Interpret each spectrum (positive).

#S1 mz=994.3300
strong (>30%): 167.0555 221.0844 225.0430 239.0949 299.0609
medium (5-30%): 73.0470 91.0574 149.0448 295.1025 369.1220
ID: Likely siloxane background ion. Elutes at 6.8 min.

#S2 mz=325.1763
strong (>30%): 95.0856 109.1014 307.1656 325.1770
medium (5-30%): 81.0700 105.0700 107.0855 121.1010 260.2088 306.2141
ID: Best ion formula, uncertain: C19H26NaO3+. This ion alone may not settle the call. Elutes at 4.9 min.
Peak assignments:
m/z 81.0700 C6H9+
m/z 95.0856 C7H11+
m/z 105.0700 C8H9+
m/z 107.0855 C8H11+
m/z 109.1014 C8H13+
m/z 121.1010 C9H13+
m/z 307.1656 C19H24NaO2+
m/z 325.1770 C19H26NaO3+ precursor

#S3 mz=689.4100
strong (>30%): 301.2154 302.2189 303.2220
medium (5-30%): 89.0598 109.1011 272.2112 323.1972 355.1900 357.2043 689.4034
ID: Small ions: 109.1011 C8H13+, 89.0598 C4H9O2+. Possible markers: 89.0598 (polyethylene glycol unit). No confident formula. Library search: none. Elutes at 5.2 min.

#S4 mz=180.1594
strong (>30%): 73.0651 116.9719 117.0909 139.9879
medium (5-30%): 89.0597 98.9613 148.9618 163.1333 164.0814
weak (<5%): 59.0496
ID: Ion formula C8H22NO3+; adduct and structure open. Much of the strong signal is not assigned to this ion. Elutes at 6.1 min.

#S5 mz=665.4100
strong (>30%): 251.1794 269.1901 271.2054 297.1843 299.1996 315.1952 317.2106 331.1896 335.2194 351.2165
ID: Best ion formula, uncertain: C33H61O13+. The call may need more than this one scan. Elutes at 5.1 min.
Peak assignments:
m/z 251.1794 C19H23+
m/z 269.1901 C19H25O+
m/z 271.2054 C19H27O+
m/z 297.1843 C20H25O2+
m/z 299.1996 C20H27O2+
m/z 315.1952 C20H27O3+
m/z 317.2106 C20H29O3+
m/z 331.1896 C20H27O4+
m/z 335.2194 C20H31O4+
m/z 351.2165 C20H31O5+

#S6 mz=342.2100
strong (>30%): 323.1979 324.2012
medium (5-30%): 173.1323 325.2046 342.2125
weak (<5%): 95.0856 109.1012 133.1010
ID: Best ion formula, uncertain: C20H30NaO3+. What was isolated is the M+1 isotope of that ion. Elutes at 5.2 min.

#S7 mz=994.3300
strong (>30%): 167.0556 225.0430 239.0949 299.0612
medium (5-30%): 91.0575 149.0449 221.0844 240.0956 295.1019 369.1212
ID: Likely siloxane background ion. Elutes at 6.1 min.

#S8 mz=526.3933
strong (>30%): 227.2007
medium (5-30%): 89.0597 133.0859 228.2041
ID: [M+NH4]+ of C26H52O9; a weak lead is CCCCCCCCCCCC(=O)OCCOCCOCCOCCOCCOCCOCCO or something close to it. Elutes at 5.4 min.
Peak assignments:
m/z 89.0597 C4H9O2+
m/z 133.0859 C6H13O3+
m/z 227.2007 C14H27O2+
Ranked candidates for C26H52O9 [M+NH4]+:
CCCCCCCCCCCC(=O)OCCOCCOCCOCCOCCOCCOCCO, p=68%
something else, p=32%

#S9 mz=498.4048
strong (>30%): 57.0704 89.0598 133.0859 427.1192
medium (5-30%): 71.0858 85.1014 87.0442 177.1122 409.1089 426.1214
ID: Small ions: 89.0598 C4H9O2+, 87.0442 C4H7O2+, 85.1014 C6H13+, 71.0858 C5H11+, 57.0704 C4H9+. Possible markers: 89.0598 (polyethylene glycol unit). No confident formula. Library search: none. Elutes at 5.4 min.

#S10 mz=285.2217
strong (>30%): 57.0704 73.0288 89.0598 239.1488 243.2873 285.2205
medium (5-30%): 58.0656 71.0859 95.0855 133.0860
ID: Best ion formula, uncertain: C20H29O+. Elutes at 5.6 min.

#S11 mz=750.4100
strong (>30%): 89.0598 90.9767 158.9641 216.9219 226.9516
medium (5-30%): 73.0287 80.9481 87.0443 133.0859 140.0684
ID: Small ions: 89.0598 C4H9O2+, 87.0443 C4H7O2+, 73.0287 C3H5O2+. Possible markers: 89.0598 (polyethylene glycol unit). No confident formula. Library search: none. Elutes at 7.7 min.

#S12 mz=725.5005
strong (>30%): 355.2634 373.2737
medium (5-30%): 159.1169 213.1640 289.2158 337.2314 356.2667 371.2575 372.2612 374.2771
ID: Best ion formula, uncertain: C44H69O8+. This ion alone may not settle the call. Elutes at 4.8 min.
Peak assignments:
m/z 159.1169 C12H15+
m/z 213.1640 C16H21+
m/z 289.2158 C19H29O2+
m/z 355.2634 C24H35O2+
m/z 371.2575 C24H35O3+
m/z 373.2737 C24H37O3+

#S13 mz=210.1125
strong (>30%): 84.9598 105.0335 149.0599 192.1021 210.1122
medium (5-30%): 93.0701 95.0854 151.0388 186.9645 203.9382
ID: [M+H]+ of C11H15NO3; a weak lead is N,N-bis(2-hydroxyethyl)benzamide, O=C(c1ccccc1)N(CCO)CCO or something close to it. Class: Benzene and substituted derivatives. Elutes at 8.1 min.
Peak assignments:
m/z 93.0701 C7H9+
m/z 95.0854 C7H11+
m/z 105.0335 C7H5O+
m/z 149.0599 C9H9O2+
m/z 151.0388 C8H7O3+
m/z 192.1021 C11H14NO2+
m/z 210.1122 C11H16NO3+ precursor
Ranked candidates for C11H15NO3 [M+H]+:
N,N-bis(2-hydroxyethyl)benzamide, O=C(c1ccccc1)N(CCO)CCO, p=46%
something else, p=54%

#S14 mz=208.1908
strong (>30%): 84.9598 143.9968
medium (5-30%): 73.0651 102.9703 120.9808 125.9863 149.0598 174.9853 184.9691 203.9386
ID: Best ion formula, uncertain: C10H26NO3+. The call may need more than this one scan. Much of the strong signal is not assigned to this ion. Elutes at 8.2 min.

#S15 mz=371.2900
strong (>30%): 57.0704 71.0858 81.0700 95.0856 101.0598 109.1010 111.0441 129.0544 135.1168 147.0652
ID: Small ions: 135.1168 C10H15+, 109.1010 C8H13+, 95.0856 C7H11+, 81.0700 C6H9+, 71.0858 C5H11+, 57.0704 C4H9+. No confident formula. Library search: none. Elutes at 5.4 min.

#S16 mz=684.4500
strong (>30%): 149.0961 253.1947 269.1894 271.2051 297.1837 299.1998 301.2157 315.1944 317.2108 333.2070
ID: Best ion formula, uncertain: C40H62NO8+. Elutes at 5.2 min.
Peak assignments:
m/z 149.0961 C10H13O+
m/z 253.1947 C19H25+
m/z 269.1894 C19H25O+
m/z 271.2051 C19H27O+
m/z 297.1837 C20H25O2+
m/z 299.1998 C20H27O2+
m/z 301.2157 C20H29O2+
m/z 315.1944 C20H27O3+
m/z 317.2108 C20H29O3+
m/z 333.2070 C20H29O4+

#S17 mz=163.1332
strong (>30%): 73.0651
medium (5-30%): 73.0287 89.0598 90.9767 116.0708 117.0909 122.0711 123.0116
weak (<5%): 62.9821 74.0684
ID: Tentatively Diethylene glycol diethyl ether, CCOCCOCCOCC (C8H18O3, [M+H]+). Class: Organooxygen compounds. Elutes at 7.5 min.
Peak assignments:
m/z 73.0287 C3H5O2+
m/z 73.0651 C4H9O+
m/z 89.0598 C4H9O2+
m/z 117.0909 C6H13O2+
Ranked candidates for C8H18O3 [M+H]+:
Diethylene glycol diethyl ether, CCOCCOCCOCC, p=69%
something else, p=31%

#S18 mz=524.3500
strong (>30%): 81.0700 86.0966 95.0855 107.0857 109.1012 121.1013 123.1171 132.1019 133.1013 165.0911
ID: Small ions: 133.1013 C10H13+, 123.1171 C9H15+, 121.1013 C9H13+, 109.1012 C8H13+, 107.0857 C8H11+, 95.0855 C7H11+, 86.0966 C5H12N+, 81.0700 C6H9+. Possible markers: 86.0966 (leucine or isoleucine immonium). Formula candidates: C29H51NO5P+ (100% of fragment height). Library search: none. Elutes at 4.9 min.

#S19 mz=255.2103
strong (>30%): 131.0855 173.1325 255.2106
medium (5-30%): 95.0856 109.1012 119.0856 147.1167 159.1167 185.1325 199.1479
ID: Best ion formula, uncertain: C19H27+. Elutes at 4.9 min.
Peak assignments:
m/z 95.0856 C7H11+
m/z 109.1012 C8H13+
m/z 119.0856 C9H11+
m/z 131.0855 C10H11+
m/z 147.1167 C11H15+
m/z 159.1167 C12H15+
m/z 173.1325 C13H17+
m/z 185.1325 C14H17+
m/z 199.1479 C15H19+
m/z 255.2106 C19H27+ precursor

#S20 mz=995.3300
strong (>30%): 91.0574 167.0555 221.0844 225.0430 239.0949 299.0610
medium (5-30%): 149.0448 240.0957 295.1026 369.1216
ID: Likely siloxane background ion. Elutes at 7.0 min.

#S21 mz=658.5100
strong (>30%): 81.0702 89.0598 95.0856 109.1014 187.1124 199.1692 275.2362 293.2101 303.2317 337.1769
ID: Small ions: 109.1014 C8H13+, 95.0856 C7H11+, 89.0598 C4H9O2+, 81.0702 C6H9+. Possible markers: 89.0598 (polyethylene glycol unit). No confident formula. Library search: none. Elutes at 5.1 min.

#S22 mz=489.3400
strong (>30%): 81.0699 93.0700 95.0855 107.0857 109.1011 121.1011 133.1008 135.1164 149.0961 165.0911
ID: [M+Na]+ of C24H50O8; a weak lead is CCCCCCCCCCOCCOCCOCCOCCOCCOCCOCCO or something close to it. Class: Organooxygen compounds. This ion alone may not settle the call. Elutes at 5.2 min.
Peak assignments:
m/z 81.0699 C6H9+
m/z 93.0700 C7H9+
m/z 95.0855 C7H11+
m/z 107.0857 C8H11+
m/z 109.1011 C8H13+
m/z 121.1011 C9H13+
m/z 133.1008 C10H13+
m/z 135.1164 C10H15+
m/z 149.0961 C10H13O+
m/z 165.0911 C10H13O2+

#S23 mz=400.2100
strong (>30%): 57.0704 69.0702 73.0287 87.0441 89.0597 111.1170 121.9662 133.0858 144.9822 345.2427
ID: Small ions: 111.1170 C8H15+, 89.0597 C4H9O2+, 87.0441 C4H7O2+, 73.0287 C3H5O2+, 69.0702 C5H9+, 57.0704 C4H9+. Possible markers: 89.0597 (polyethylene glycol unit). No confident formula. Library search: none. Elutes at 5.8 min.

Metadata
Source: Rattus norvegicus
Instrument: Q Exactive
Material: feces
Dataset: ONR RatStudy
MassIVE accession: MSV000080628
